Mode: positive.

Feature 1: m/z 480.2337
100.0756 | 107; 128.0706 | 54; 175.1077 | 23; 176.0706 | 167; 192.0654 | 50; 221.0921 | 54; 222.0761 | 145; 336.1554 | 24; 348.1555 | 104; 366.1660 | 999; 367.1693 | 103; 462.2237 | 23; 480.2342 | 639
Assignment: Formula candidates: C23H34N3O8+ 0.49. Retention 4.5 min.

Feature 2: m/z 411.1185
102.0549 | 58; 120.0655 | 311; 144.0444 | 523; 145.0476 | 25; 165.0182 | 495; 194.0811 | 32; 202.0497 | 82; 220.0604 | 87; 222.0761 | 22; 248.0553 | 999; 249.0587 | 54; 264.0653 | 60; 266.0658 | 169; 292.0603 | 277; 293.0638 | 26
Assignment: Formula candidates: C21H19N2O7+ 0.79. The first would be C21H18N2O7 as [M+H]+. If C21H19N2O7+: assigned ions: 292.0603 C17H10NO4+, 266.0658 C12H12NO6+, 248.0553 C12H10NO5+, 165.0182 C8H5O4+, 144.0444 C9H6NO+, 120.0655 C4H10NO3+. Retention 4.5 min.

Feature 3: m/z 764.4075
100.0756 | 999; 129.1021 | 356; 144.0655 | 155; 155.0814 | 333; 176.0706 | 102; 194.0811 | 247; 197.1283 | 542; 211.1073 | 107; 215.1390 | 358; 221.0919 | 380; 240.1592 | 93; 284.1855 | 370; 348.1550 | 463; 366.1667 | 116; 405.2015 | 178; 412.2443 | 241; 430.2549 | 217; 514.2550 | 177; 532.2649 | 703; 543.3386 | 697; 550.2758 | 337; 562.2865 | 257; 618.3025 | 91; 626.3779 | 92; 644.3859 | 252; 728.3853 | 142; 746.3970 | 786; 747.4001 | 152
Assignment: Neutral losses: H2O to 746.3970, 2 H2O to 728.3853. Low-mass fragments fit 144.0655 C6H10NO3+. Retention 4.6 min.

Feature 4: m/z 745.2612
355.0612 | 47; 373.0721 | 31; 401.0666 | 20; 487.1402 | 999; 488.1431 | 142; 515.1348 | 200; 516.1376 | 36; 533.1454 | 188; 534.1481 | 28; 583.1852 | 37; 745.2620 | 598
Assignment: Formula candidates: C39H41N2O13+ 0.27; C27H45N4O20+ 0.08. Retention 4.6 min.

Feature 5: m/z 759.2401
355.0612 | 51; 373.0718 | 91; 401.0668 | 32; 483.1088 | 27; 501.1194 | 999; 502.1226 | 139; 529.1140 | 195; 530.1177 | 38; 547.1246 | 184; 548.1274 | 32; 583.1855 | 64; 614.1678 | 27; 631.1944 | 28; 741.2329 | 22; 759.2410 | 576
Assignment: Formula candidates: C39H39N2O14+ 0.40; C27H43N4O21+ 0.11. Retention 4.7 min.

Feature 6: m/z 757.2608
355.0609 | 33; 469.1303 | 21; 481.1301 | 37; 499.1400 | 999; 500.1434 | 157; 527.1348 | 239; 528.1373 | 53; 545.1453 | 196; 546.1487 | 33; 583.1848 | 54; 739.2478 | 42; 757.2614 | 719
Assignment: Formula candidates: C40H41N2O13+ 0.29. Retention 4.7 min.

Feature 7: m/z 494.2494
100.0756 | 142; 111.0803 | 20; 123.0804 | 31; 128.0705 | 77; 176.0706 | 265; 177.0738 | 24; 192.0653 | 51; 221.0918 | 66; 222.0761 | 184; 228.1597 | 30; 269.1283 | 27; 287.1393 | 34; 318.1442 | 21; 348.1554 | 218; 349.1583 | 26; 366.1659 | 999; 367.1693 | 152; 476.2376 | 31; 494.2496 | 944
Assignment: Formula candidates: C24H36N3O8+ 0.59. The first would be C24H35N3O8 as [M+H]+. If C24H36N3O8+: main product ions: 366.1659 C17H24N3O6+, 176.0706 C10H10NO2+. Retention 4.7 min.

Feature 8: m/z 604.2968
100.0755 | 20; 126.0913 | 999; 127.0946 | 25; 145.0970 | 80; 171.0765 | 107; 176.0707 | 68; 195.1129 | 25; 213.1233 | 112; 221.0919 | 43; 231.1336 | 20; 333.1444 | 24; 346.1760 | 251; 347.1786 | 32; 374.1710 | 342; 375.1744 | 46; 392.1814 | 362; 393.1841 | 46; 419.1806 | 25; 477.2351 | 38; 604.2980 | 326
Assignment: Low-mass fragments fit 171.0765 C7H11N2O3+, 145.0970 C6H13N2O2+. Retention 4.8 min.

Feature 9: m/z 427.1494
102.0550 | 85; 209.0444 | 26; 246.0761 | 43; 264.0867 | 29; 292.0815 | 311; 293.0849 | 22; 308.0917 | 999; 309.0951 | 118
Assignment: Main product ions: 308.0917 C18H14NO4+, 292.0815 C14H14NO6+. Tentative composition C22H23N2O7+. Confidence 0.68. Retention 4.8 min.

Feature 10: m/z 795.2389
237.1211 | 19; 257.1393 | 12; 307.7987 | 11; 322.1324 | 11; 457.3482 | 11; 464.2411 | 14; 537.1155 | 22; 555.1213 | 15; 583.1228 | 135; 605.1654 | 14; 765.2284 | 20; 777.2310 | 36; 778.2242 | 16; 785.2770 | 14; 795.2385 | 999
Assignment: Neutral losses: H2O to 777.2310, CH2O to 765.2284. Retention 4.9 min.

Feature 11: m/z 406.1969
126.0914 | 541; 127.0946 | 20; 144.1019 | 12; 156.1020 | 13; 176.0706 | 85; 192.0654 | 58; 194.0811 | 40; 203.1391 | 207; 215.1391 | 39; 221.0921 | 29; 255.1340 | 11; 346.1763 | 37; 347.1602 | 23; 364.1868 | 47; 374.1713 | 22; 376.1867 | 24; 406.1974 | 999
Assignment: Assigned ions: 203.1391 C9H19N2O3+, 192.0654 C10H10NO3+, 176.0706 C10H10NO2+, 126.0914 C7H12NO+. Ion C20H28N3O6+, likely [M+H]+ of C20H27N3O6; structure open. Confidence 0.75. Retention 4.9 min.

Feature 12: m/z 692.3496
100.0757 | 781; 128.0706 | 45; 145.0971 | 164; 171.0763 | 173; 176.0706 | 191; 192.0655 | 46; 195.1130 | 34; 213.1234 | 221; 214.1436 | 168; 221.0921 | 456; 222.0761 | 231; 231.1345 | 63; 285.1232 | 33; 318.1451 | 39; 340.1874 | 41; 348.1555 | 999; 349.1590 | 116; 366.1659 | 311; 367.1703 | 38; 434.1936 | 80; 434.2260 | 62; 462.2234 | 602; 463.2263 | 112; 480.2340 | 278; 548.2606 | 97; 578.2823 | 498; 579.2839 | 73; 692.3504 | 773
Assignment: Formula candidates: C33H50N5O11+ 0.12. Low-mass fragments fit 171.0763 C7H11N2O3+, 145.0971 C6H13N2O2+. Retention 4.9 min.

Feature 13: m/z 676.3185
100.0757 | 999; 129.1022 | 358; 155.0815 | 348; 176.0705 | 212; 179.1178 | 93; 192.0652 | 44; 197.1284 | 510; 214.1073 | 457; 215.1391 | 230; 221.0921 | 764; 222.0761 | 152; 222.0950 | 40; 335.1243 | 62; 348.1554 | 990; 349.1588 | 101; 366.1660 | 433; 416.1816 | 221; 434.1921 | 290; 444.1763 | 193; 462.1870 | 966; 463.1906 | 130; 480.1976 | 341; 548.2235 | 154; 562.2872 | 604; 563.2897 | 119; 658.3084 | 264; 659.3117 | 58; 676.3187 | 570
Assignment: Neutral losses: H2O to 658.3084. Retention 4.9 min.

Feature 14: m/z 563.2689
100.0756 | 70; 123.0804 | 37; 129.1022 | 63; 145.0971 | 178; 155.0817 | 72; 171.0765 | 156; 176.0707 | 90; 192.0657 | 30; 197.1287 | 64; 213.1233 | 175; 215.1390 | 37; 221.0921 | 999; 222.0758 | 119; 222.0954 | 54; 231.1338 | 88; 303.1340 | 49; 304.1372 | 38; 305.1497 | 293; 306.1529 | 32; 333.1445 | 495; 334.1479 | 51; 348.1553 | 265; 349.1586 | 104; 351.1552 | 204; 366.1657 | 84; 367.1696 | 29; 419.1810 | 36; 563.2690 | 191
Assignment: Low-mass fragments fit 171.0765 C7H11N2O3+, 155.0817 C7H11N2O2+, 145.0971 C6H13N2O2+. Retention 4.9 min.

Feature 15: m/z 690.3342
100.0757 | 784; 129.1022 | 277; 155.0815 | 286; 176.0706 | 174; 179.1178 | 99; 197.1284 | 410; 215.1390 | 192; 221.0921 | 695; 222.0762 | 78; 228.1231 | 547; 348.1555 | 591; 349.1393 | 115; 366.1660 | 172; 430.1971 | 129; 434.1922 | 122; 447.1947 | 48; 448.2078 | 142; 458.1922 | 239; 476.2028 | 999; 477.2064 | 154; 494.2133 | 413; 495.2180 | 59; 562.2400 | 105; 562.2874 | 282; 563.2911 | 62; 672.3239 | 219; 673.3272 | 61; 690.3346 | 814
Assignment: Neutral losses: H2O to 672.3239. Retention 5.0 min.

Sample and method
Sample origin: Streptomyces sp.
Mass spectrometer: Q Exactive
Run details: extract: methanol; material: culture extract; time: 14 days; method: C18 reversed phase, positive mode DDA, Q Exactive; medium: ISP-2 agar
Project: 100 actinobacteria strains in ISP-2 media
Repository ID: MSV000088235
